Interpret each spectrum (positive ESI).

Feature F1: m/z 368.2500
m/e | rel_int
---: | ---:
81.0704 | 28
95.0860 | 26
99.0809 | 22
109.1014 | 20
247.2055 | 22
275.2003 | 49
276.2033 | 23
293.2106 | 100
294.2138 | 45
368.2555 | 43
By mass alone: 109.1014 C8H13+, 95.0860 C7H11+, 81.0704 C6H9+. Formula: undetermined. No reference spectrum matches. Retention time: 293 s.

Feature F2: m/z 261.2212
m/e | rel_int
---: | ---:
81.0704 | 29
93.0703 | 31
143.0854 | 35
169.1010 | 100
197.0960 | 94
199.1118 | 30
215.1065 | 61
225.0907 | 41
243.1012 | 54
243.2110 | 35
Precursor loses H2O to 243.2110. By mass alone: 93.0703 C7H9+, 81.0704 C6H9+. Formula: undetermined. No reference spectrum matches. Retention time: 294 s.

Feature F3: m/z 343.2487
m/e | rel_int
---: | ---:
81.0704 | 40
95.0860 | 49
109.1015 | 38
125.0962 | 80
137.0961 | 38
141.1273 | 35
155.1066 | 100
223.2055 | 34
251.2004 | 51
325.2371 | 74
C19H35O5+; most likely C19H34O5 as [M+H]+. No structure assigned. Estimated probability 0.79. Retention time: 295 s.
Fragment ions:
- 325.2371 C19H33O4+ (loss of H2O)
- 251.2004 C16H27O2+ (loss of C3H8O3)
- 223.2055 C15H27O+ (loss of C4H8O4)
- 155.1066 C9H15O2+ (loss of C10H20O3)
- 141.1273 C9H17O+
- 137.0961 C9H13O+
- 125.0962 C8H13O+
- 109.1015 C8H13+
- 95.0860 C7H11+
- 81.0704 C6H9+

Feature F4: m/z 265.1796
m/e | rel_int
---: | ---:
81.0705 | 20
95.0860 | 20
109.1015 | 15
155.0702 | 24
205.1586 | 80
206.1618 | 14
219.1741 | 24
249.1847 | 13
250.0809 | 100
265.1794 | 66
Composition C16H25O3+; not identified further. Estimated probability 1.00. Retention time: 296 s.
Fragment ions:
- 265.1794 C16H25O3+ (precursor)
- 219.1741 C15H23O+ (loss of CH2O2)
- 205.1586 C14H21O+ (loss of C2H4O2)
- 155.0702 C8H11O3+ (loss of C8H14)
- 109.1015 C8H13+ (loss of C8H12O3)
- 95.0860 C7H11+ (loss of C9H14O3)
- 81.0705 C6H9+ (loss of C10H16O3)

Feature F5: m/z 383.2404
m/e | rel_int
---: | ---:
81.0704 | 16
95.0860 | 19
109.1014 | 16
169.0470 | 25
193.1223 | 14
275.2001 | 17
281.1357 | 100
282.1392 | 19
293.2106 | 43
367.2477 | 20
Tentative composition C17H31N6O4+. The call may need more than this one scan. Estimated probability 0.57. Retention time: 296 s.
Fragment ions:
- 281.1357 C11H17N6O3+ (loss of C6H14O)
- 193.1223 C12H17O2+ (loss of C5H14N6O2)
- 109.1014 C8H13+
- 95.0860 C7H11+
- 81.0704 C6H9+

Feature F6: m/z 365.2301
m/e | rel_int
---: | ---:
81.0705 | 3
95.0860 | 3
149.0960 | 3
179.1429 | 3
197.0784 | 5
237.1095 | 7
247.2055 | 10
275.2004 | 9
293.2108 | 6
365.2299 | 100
Tentative composition C19H34NaO5+. This ion alone may not settle the call. Estimated probability 0.84. Retention time: 298 s.
Fragment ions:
- 365.2299 C19H34NaO5+ (precursor)
- 247.2055 C17H27O+ (loss of C2H7NaO4)
- 237.1095 C11H18NaO4+ (loss of C8H16O)
- 197.0784 C8H14NaO4+ (loss of C11H20O)
- 179.1429 C12H19O+ (loss of C7H15NaO4)
- 149.0960 C10H13O+
- 95.0860 C7H11+
- 81.0705 C6H9+

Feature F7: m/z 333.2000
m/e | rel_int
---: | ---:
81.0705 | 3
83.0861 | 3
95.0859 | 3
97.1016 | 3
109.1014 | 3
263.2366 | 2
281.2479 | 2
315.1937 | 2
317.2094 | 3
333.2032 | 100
By mass alone: 109.1014 C8H13+, 97.1016 C7H13+, 95.0859 C7H11+, 83.0861 C6H11+, 81.0705 C6H9+. Formula: undetermined. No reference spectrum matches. Retention time: 298 s.

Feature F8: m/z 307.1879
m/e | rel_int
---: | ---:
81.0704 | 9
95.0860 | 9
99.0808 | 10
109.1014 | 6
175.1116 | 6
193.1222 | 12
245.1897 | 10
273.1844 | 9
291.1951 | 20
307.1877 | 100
By mass alone: 109.1014 C8H13+, 95.0860 C7H11+, 81.0704 C6H9+. Formula: undetermined. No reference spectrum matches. Retention time: 298 s.

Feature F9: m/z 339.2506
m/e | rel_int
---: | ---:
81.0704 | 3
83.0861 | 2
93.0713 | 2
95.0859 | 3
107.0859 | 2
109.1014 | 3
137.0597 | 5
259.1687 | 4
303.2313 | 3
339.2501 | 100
Precursor loses 2 H2O to 303.2313. By mass alone: 109.1014 C8H13+, 107.0859 C8H11+, 95.0859 C7H11+, 83.0861 C6H11+, 81.0704 C6H9+. Formula: undetermined. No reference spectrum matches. Retention time: 299 s.

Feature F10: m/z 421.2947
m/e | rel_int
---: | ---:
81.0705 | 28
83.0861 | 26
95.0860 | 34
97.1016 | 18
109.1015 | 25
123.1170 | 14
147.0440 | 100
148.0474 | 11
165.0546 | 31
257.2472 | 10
Tentatively O=C(C=Cc1ccc(O)cc1)OC(CCCCCCO)CCCCCCCCCO or a related isomer (C25H40O5, [M+H]+). Estimated probability 0.51. Retention time: 299 s.
Possible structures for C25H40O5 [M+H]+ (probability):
- O=C(C=Cc1ccc(O)cc1)OC(CCCCCCO)CCCCCCCCCO 32%
- none of these 68%
Fragment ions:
- 257.2472 C16H33O2+ (loss of C9H8O3)
- 165.0546 C9H9O3+
- 147.0440 C9H7O2+
- 123.1170 C9H15+
- 109.1015 C8H13+
- 97.1016 C7H13+
- 95.0860 C7H11+
- 83.0861 C6H11+
- 81.0705 C6H9+

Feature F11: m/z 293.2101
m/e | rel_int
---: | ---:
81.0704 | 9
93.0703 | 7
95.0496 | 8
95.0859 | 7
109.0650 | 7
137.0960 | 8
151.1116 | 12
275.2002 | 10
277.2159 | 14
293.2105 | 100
Composition C18H29O3+; not identified further. Likely class: Fatty Acyls. Estimated probability 1.00. Retention time: 299 s.
Fragment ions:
- 293.2105 C18H29O3+ (precursor)
- 275.2002 C18H27O2+ (loss of H2O)
- 151.1116 C10H15O+ (loss of C8H14O2)
- 137.0960 C9H13O+ (loss of C9H16O2)
- 109.0650 C7H9O+ (loss of C11H20O2)
- 95.0859 C7H11+ (loss of C11H18O3)
- 95.0496 C6H7O+ (loss of C12H22O2)
- 93.0703 C7H9+
- 81.0704 C6H9+

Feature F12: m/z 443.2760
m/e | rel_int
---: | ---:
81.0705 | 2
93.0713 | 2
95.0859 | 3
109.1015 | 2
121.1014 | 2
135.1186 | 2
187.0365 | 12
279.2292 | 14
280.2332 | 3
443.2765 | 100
C25H40NaO5+; most likely C25H40O5 as [M+Na]+. No structure assigned. Estimated probability 0.85. Retention time: 300 s.
Fragment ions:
- 443.2765 C25H40NaO5+ (precursor)
- 279.2292 C16H32NaO2+ (loss of C9H8O3)
- 187.0365 C9H8NaO3+
- 109.1015 C8H13+
- 95.0859 C7H11+
- 81.0705 C6H9+

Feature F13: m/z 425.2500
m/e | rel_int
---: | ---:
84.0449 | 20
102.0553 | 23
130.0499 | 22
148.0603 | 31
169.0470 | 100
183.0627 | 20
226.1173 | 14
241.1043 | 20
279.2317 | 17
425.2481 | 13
By mass alone: 130.0499 C5H8NO3+, 102.0553 C4H8NO2+, 84.0449 C4H6NO+. Formula: undetermined. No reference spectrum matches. Retention time: 300 s.

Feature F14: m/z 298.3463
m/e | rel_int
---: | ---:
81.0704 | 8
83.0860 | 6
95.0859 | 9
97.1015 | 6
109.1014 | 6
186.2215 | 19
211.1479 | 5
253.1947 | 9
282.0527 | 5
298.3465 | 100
Composition C20H44N+; not identified further. Retention time: 300 s.

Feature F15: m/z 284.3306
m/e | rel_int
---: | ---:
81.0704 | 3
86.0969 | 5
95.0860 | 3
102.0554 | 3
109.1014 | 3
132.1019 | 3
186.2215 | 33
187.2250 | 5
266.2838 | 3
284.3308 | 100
Tentative composition C19H42N+. Likely class: Organonitrogen compounds. Estimated probability 0.87. Retention time: 301 s.
Fragment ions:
- 284.3308 C19H42N+ (precursor)
- 186.2215 C12H28N+ (loss of C7H14)
- 86.0969 C5H12N+ (loss of C14H30)

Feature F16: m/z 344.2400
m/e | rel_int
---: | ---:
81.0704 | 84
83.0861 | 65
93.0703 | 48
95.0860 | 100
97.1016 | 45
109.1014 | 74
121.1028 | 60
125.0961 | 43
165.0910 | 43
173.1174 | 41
By mass alone: 109.1014 C8H13+, 97.1016 C7H13+, 95.0860 C7H11+, 93.0703 C7H9+, 83.0861 C6H11+, 81.0704 C6H9+. Formula: undetermined. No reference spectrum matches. Retention time: 302 s.

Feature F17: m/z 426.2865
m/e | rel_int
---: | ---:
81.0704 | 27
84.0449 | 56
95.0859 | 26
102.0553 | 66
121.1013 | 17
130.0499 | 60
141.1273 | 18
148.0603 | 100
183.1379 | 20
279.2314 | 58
C23H40NO6+; most likely C23H39NO6 as [M+H]+. No structure assigned. Likely class: Carboxylic acids and derivatives. Estimated probability 0.83. Retention time: 302 s.
Fragment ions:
- 279.2314 C18H31O2+ (loss of C5H9NO4)
- 183.1379 C11H19O2+
- 148.0603 C5H10NO4+
- 141.1273 C9H17O+
- 130.0499 C5H8NO3+
- 102.0553 C4H8NO2+
- 95.0859 C7H11+
- 84.0449 C4H6NO+
- 81.0704 C6H9+

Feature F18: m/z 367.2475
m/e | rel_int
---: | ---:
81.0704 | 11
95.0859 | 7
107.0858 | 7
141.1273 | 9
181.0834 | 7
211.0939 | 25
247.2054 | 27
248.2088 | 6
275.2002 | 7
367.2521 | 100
By mass alone: 107.0858 C8H11+, 95.0859 C7H11+, 81.0704 C6H9+. Formula: undetermined. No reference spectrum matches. Retention time: 303 s.

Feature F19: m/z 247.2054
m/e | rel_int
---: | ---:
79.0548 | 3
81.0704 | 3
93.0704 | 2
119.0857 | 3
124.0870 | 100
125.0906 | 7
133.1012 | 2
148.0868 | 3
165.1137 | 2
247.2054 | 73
Composition C17H27O+; not identified further. Retention time: 304 s.

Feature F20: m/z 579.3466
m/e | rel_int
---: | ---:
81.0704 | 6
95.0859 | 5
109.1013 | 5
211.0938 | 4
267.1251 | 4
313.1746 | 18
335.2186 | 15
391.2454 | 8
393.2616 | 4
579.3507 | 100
By mass alone: 109.1013 C8H13+, 95.0859 C7H11+, 81.0704 C6H9+. Formula: undetermined. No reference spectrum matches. Retention time: 305 s.

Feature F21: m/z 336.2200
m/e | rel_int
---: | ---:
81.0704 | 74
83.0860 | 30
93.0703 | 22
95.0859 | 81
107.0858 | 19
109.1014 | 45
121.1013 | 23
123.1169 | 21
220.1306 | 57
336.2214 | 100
By mass alone: 123.1169 C9H15+, 109.1014 C8H13+, 107.0858 C8H11+, 95.0859 C7H11+, 93.0703 C7H9+, 83.0860 C6H11+, 81.0704 C6H9+. Formula: undetermined. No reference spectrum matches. Retention time: 307 s.

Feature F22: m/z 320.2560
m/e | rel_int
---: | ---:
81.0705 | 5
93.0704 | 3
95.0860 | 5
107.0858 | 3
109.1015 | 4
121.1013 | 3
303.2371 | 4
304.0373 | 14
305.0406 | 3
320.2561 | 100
By mass alone: 109.1015 C8H13+, 107.0858 C8H11+, 95.0860 C7H11+, 93.0704 C7H9+, 81.0705 C6H9+. Formula: undetermined. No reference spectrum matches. Retention time: 308 s.

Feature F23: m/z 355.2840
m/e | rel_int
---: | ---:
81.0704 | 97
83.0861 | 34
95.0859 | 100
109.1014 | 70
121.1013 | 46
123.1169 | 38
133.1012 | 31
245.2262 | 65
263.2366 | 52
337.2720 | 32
C21H39O4+; most likely C21H38O4 as [M+H]+. No structure assigned. Estimated probability 0.95. Retention time: 309 s.
Fragment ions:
- 263.2366 C18H31O+ (loss of C3H8O3)
- 245.2262 C18H29+ (loss of C3H10O4)
- 123.1169 C9H15+
- 109.1014 C8H13+
- 95.0859 C7H11+
- 83.0861 C6H11+
- 81.0704 C6H9+

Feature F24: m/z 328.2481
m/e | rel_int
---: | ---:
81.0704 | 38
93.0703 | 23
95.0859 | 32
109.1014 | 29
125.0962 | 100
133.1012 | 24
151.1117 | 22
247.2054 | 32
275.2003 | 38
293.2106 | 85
Tentative composition C18H34NO4+. This ion alone may not settle the call. Estimated probability 0.87. Retention time: 309 s.
Fragment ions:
- 293.2106 C18H29O3+ (loss of H2O + NH3)
- 275.2003 C18H27O2+ (loss of 2 H2O + NH3)
- 247.2054 C17H27O+ (loss of CH7NO3)
- 151.1117 C10H15O+ (loss of C8H19NO3)
- 125.0962 C8H13O+
- 109.1014 C8H13+
- 95.0859 C7H11+
- 93.0703 C7H9+
- 81.0704 C6H9+

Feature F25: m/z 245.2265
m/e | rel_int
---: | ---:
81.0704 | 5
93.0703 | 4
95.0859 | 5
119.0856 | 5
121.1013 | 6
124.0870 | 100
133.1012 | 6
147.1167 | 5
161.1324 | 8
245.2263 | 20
Composition C18H29+; not identified further. Much of the strong signal is not assigned to this ion. Retention time: 309 s.

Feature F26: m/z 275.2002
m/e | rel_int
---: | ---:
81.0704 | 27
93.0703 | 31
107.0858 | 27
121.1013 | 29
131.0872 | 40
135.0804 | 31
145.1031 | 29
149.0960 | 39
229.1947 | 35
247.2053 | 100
Precursor loses CO to 247.2053, CH2O2 to 229.1947. By mass alone: 107.0858 C8H11+, 93.0703 C7H9+, 81.0704 C6H9+. Formula: undetermined. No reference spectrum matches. Retention time: 311 s.

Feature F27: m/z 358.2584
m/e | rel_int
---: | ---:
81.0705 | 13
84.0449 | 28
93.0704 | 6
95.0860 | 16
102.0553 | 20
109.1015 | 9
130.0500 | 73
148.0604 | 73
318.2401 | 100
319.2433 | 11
By mass alone: 130.0500 C5H8NO3+, 109.1015 C8H13+, 102.0553 C4H8NO2+, 95.0860 C7H11+, 93.0704 C7H9+, 84.0449 C4H6NO+, 81.0705 C6H9+. Formula: undetermined. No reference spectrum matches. Retention time: 311 s.

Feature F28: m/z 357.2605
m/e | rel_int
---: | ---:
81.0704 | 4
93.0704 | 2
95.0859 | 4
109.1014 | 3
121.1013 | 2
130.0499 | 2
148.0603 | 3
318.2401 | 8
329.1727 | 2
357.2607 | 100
Tentative composition C18H38NaO5+. This ion alone may not settle the call. Estimated probability 0.70. Retention time: 312 s.
Fragment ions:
- 357.2607 C18H38NaO5+ (precursor)
- 109.1014 C8H13+
- 95.0859 C7H11+
- 93.0704 C7H9+
- 81.0704 C6H9+

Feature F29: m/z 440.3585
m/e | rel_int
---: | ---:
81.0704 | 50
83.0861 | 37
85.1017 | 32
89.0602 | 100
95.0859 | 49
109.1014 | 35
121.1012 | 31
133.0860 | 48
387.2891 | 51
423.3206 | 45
Composition C22H50NO7+; not identified further. A better scan would help confirm this. Estimated probability 0.98. Retention time: 313 s.
Fragment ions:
- 109.1014 C8H13+
- 95.0859 C7H11+
- 89.0602 C4H9O2+
- 85.1017 C6H13+
- 83.0861 C6H11+
- 81.0704 C6H9+

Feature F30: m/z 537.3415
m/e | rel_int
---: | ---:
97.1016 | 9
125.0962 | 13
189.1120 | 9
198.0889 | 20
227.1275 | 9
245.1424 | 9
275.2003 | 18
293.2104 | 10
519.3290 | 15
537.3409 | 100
By mass alone: 97.1016 C7H13+. Formula: undetermined. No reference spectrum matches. Retention time: 313 s.

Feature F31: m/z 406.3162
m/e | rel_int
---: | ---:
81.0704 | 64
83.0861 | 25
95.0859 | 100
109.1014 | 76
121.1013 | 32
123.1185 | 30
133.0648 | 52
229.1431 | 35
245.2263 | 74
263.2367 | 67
C21H44NO6+; most likely C21H40O6 as [M+NH4]+. No structure assigned. Estimated probability 0.90. Retention time: 314 s.
Fragment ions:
- 263.2367 C18H31O+ (loss of C3H13NO5)
- 245.2263 C18H29+ (loss of C3H15NO6)
- 133.0648 C9H9O+
- 109.1014 C8H13+
- 95.0859 C7H11+
- 83.0861 C6H11+
- 81.0704 C6H9+

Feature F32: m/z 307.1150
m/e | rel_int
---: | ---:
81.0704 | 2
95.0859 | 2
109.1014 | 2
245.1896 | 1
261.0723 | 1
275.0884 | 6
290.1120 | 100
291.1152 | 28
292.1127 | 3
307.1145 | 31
Tentative formulas, best first: C20H19OS+ 0.39; C14H20NaO6+ 0.11. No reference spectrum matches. Retention time: 315 s.

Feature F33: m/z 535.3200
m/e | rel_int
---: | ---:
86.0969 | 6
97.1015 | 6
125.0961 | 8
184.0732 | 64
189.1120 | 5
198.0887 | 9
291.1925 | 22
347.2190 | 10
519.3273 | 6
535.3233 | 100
By mass alone: 97.1015 C7H13+, 86.0969 C5H12N+. Formula: undetermined. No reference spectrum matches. Retention time: 316 s.

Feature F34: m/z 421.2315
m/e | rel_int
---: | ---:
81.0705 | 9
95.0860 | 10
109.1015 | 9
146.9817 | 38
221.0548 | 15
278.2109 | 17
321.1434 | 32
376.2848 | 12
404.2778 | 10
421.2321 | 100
[M+Na]+ of C18H39O7P, probably Tri(butoxyethyl)phosphate, CCCCOCCOP(=O)(OCCOCCCC)OCCOCCCC. Estimated probability 0.82. Retention time: 317 s.
Possible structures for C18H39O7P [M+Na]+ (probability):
- Tri(butoxyethyl)phosphate, CCCCOCCOP(=O)(OCCOCCCC)OCCOCCCC 87%
- tris[2-(2-methylpropoxy)ethyl] phosphate, CC(C)COCCOP(=O)(OCCOCC(C)C)OCCOCC(C)C 10%
- none of these 3%
Fragment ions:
- 421.2321 C18H39NaO7P+ (precursor)
- 321.1434 C12H27NaO6P+ (loss of C6H12O)
- 221.0548 C6H15NaO5P+
- 146.9817 C2H5NaO4P+
- 109.1015 C8H13+
- 95.0860 C7H11+
- 81.0705 C6H9+

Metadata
Source given for the study: Homo sapiens
MS platform: Q Exactive
Preparation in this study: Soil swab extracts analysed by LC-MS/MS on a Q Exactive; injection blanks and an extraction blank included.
This injection: time: 14 days since placement; setting: pine forest; material: soil beneath corpse left hip; treatment: corpse decomposition; health: post rupture
Dataset: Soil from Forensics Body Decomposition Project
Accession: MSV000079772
